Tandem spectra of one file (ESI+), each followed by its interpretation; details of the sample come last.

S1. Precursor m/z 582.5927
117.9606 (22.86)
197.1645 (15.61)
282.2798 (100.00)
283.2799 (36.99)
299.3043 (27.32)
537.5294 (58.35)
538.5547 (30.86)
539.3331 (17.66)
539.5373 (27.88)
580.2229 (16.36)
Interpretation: Tentatively N-[2-(hexadecanoylamino)ethyl]octadecanamide, CCCCCCCCCCCCCCCCCC(=O)NCCNC(=O)CCCCCCCCCCCCCCC or a related isomer (C36H72N2O2, [M+NH4]+). This scan alone may not settle the call. (p = 0.63). It comes off at 513 s.
Fragment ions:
  197.1645 = C11H21N2O+
  282.2798 = C18H36NO+
  299.3043 = C18H39N2O+
  538.5547 = C35H72NO2+ (loss of CH4N2)
Ranked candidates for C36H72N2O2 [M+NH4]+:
  N-[2-(hexadecanoylamino)ethyl]octadecanamide, CCCCCCCCCCCCCCCCCC(=O)NCCNC(=O)CCCCCCCCCCCCCCC (63%)
  not listed (37%)

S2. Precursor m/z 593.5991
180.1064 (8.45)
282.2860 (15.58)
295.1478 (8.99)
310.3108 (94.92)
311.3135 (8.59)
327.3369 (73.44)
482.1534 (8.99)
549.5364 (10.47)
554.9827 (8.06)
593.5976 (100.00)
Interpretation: Ion formula probably C38H77N2O2+. This scan alone may not settle the call. (p = 0.70). It comes off at 520 s.
Fragment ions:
  310.3108 = C20H40NO+
  327.3369 = C20H43N2O+
  549.5364 = C35H69N2O2+ (loss of C3H8)
  593.5976 = C38H77N2O2+ precursor
Ranked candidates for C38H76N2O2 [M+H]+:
  CCCCCCCCCCCCCCCCCC(=O)NCCNC(=O)CCCCCCCCCCCCCCCCC (24%)
  CC(C)CCCCCCCCCCCCCCC(=O)NCCNC(=O)CCCCCCCCCCCCCCC(C)C (9%)
  not listed (67%)

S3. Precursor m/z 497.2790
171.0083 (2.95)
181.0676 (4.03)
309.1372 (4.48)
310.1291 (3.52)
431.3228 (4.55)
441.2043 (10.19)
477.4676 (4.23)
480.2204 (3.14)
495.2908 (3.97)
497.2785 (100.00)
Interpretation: Composition C28H43NaO4P+; not identified further. Another ion of the same compound would help confirm this. It comes off at 512 s.

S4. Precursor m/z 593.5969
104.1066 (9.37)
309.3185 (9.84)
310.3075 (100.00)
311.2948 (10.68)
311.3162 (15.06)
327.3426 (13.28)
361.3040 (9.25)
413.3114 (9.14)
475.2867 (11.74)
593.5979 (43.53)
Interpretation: Ion formula probably C38H77N2O2+. This scan alone may not settle the call. It comes off at 518 s.

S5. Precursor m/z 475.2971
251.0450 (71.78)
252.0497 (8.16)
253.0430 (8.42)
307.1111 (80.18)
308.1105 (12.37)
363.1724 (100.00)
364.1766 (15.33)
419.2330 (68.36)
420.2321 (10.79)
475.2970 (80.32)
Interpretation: Likely formula C28H43O4P ([M+H]+, ion C28H44O4P+). This scan alone may not settle the call. (p = 0.84). It comes off at 511 s.
Fragment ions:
  307.1111 = C16H20O4P+ (loss of C12H24)
  363.1724 = C20H28O4P+ (loss of C8H16)
  419.2330 = C24H36O4P+ (loss of C4H8)
  475.2970 = C28H44O4P+ precursor
Ranked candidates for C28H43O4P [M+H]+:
  bis(2,4-ditert-butylphenyl) hydrogen phosphate, CC(C)(C)c1ccc(OP(=O)(O)Oc2ccc(C(C)(C)C)cc2C(C)(C)C)c(C(C)(C)C)c1 (30%)
  bis(2,6-ditert-butylphenyl) hydrogen phosphate, CC(C)(C)c1cccc(C(C)(C)C)c1OP(=O)(O)Oc1c(C(C)(C)C)cccc1C(C)(C)C (6%)
  CC(C)(C)CC(C)(C)c1ccc(OP(=O)(O)Oc2ccc(C(C)(C)CC(C)(C)C)cc2)cc1 (3%)
  bis(3,5-ditert-butylphenyl) hydrogen phosphate, CC(C)(C)c1cc(OP(=O)(O)Oc2cc(C(C)(C)C)cc(C(C)(C)C)c2)cc(C(C)(C)C)c1 (3%)
  not listed (58%)

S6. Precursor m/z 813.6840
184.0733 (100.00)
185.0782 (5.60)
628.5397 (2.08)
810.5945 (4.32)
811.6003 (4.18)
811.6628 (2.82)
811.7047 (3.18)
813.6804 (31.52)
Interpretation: Likely the lipid SM 42:2;O2 (C47H93N2O6P, [M+H]+). (p = 0.90). It comes off at 516 s.
Fragment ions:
  184.0733 = C5H15NO4P+
  813.6804 = C47H94N2O6P+ precursor

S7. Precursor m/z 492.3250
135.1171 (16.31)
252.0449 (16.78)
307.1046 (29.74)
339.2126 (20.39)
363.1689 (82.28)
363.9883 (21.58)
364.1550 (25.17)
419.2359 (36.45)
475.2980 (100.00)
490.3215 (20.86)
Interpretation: Ion formula probably C30H42N3O3+. (p = 0.59). It comes off at 514 s.
Fragment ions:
  135.1171 = C10H15+
  363.1689 = C22H23N2O3+ (loss of C8H19N)
  419.2359 = C26H31N2O3+ (loss of C4H11N)
  475.2980 = C30H39N2O3+ (loss of NH3)

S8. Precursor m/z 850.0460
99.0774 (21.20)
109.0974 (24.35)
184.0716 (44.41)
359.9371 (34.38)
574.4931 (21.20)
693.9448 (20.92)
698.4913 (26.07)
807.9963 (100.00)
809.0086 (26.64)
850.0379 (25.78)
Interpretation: Neutral losses: C3H6 to 807.9963. It comes off at 517 s.

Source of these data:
Source: Homo sapiens
Mass spectrometer: maXis
Preparation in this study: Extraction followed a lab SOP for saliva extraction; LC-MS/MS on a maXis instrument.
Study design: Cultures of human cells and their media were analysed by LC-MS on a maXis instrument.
Sample: material: cell culture; method: maXis
Study: Human cell cultures
Keywords: cell cultures, media
Accession: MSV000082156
